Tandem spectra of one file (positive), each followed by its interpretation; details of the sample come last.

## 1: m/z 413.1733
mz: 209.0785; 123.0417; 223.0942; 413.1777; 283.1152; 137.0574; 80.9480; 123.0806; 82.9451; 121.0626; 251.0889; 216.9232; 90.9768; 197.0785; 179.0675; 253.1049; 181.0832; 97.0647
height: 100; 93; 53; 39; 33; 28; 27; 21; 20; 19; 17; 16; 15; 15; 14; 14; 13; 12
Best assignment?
Unassigned. RT = 7.4 min

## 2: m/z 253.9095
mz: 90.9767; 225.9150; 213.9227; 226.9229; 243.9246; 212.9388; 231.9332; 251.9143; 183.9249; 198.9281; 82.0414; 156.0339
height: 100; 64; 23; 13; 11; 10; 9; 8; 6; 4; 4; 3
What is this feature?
Likely inorganic or metal-containing ion. RT = 8.5 min

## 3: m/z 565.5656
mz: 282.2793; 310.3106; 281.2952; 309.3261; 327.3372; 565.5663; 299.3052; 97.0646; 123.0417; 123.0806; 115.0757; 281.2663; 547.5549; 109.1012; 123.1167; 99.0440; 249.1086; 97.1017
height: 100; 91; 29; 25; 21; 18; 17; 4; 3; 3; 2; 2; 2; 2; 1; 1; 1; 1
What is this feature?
[M+H]+ of C36H72N2O2; probably N-[2-(hexadecanoylamino)ethyl]octadecanamide, CCCCCCCCCCCCCCCCCC(=O)NCCNC(=O)CCCCCCCCCCCCCCC or a near isomer. Likely class: Fatty Acyls. RT = 7.6 min.
Ranked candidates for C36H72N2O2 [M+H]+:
0.73 N-[2-(hexadecanoylamino)ethyl]octadecanamide, CCCCCCCCCCCCCCCCCC(=O)NCCNC(=O)CCCCCCCCCCCCCCC
0.27 none of these
Peak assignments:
m/z 281.2952 C18H37N2+
m/z 282.2793 C18H36NO+
m/z 299.3052 C18H39N2O+
m/z 309.3261 C20H41N2+
m/z 310.3106 C20H40NO+
m/z 327.3372 C20H43N2O+
m/z 565.5663 C36H73N2O2+ precursor

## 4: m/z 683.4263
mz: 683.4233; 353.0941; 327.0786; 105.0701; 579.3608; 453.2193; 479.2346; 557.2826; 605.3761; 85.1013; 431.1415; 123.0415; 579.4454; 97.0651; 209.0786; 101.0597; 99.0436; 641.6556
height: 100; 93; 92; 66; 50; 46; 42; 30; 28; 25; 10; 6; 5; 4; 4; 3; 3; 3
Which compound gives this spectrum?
Low-mass fragments fit 105.0701 C8H9+, 85.1013 C6H13+. RT = 7.5 min

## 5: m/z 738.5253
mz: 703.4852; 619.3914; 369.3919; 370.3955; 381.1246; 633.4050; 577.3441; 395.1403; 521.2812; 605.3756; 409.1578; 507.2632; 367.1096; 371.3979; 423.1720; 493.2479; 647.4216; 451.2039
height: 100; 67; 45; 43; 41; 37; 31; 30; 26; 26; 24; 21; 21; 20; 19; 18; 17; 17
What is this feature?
Not annotated. RT = 7.5 min

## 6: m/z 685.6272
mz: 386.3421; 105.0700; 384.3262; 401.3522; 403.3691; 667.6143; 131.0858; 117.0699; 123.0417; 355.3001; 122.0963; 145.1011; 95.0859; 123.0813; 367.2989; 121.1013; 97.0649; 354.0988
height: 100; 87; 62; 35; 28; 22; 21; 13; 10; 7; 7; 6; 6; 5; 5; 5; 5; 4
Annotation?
Likely formula C44H80N2O3 ([M+H]+, ion C44H81N2O3+). Likely class: Fatty Acyls. RT = 7.4 min.
Ranked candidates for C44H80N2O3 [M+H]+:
0.30 CCCCCCCCCCCCCCCCCC(=O)NCc1cccc(CNC(=O)CCCCCCCCCCC(O)CCCCCC)c1
0.70 none of these
Peak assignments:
m/z 95.0859 C7H11+
m/z 97.0649 C6H9O+
m/z 105.0700 C8H9+
m/z 117.0699 C9H9+
m/z 121.1013 C9H13+
m/z 122.0963 C8H12N+
m/z 131.0858 C10H11+
m/z 145.1011 C11H13+
m/z 355.3001 C25H39O+
m/z 367.2989 C26H39O+
m/z 384.3262 C26H42NO+
m/z 386.3421 C26H44NO+
m/z 401.3522 C26H45N2O+
m/z 403.3691 C26H47N2O+
m/z 667.6143 C44H79N2O2+ loss of H2O

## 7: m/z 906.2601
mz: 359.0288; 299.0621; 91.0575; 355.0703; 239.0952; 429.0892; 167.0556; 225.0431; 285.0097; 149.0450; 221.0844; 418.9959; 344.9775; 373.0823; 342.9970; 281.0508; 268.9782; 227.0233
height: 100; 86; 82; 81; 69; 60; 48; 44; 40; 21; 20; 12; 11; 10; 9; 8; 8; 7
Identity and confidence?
Likely siloxane background ion. RT = 7.5 min

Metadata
Source: Marinobacter
MS platform: Q Exactive
Preparation in this study: C18 reversed-phase UHPLC on a Thermo Q Exactive, positive polarity data-dependent MS/MS.
Sample: treatment: iron 3 mM
Project: Bacterial inhibitory zone exp 20190118
